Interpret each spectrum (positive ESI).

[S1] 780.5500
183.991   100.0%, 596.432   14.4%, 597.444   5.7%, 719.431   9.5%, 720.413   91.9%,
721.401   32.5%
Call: Ion formula probably C44H79NO8P+. This scan alone may not settle the call. Much of the strong signal is not assigned to this ion. Retention time: 17.7 min.

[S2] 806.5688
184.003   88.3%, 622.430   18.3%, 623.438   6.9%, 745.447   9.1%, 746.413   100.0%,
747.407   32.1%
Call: Ion formula probably C46H81NO8P+. This scan alone may not settle the call. Much of the strong signal is not assigned to this ion. Retention time: 17.8 min.

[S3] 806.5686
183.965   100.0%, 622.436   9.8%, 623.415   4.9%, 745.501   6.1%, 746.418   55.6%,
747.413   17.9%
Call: Ion C46H81NO8P+, likely [M+H]+ of C46H80NO8P; structure open. Class: Glycerophospholipids. Retention time: 17.9 min.
Assigned peaks: 183.965 = C2H3NO7P+

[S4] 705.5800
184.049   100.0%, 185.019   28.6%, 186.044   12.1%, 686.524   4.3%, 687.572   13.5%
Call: Ion formula probably C40H82O7P+. This scan alone may not settle the call. Retention time: 18.2 min.
Assigned peaks: 186.044 = C8H11O3P+•; 687.572 = C40H80O6P+ (loss of H2O)

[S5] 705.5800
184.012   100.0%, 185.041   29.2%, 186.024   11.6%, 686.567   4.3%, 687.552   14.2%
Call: Ion formula probably C40H82O7P+. This scan alone may not settle the call. Retention time: 18.3 min.

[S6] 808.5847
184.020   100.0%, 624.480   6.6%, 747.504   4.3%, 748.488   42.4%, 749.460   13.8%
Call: Ion formula C46H83NO8P+; adduct and structure open. This scan alone may not settle the call. Retention time: 19.3 min.

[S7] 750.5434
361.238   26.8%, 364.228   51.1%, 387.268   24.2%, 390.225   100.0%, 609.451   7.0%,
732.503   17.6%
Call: Ion formula probably C43H77NO7P+. This scan alone may not settle the call. Retention time: 20.2 min.

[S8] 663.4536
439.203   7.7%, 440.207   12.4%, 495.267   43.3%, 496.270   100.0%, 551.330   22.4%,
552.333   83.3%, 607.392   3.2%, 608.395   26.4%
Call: Likely Tris(2,4-di-tert-butylphenyl)phosphate, CC(C)(C)c1ccc(OP(=O)(Oc2ccc(C(C)(C)C)cc2C(C)(C)C)Oc2ccc(C(C)(C)C)cc2C(C)(C)C)c(C(C)(C)C)c1 (C42H63O4P, [M+H]+). Retention time: 20.9 min.

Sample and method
Sample origin: Homo sapiens
Acquired on: LTQ Velos ETD
Clinical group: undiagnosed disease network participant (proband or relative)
Material: blood plasma
Method: LC-MS/MS lipidomics, positive mode
Dataset: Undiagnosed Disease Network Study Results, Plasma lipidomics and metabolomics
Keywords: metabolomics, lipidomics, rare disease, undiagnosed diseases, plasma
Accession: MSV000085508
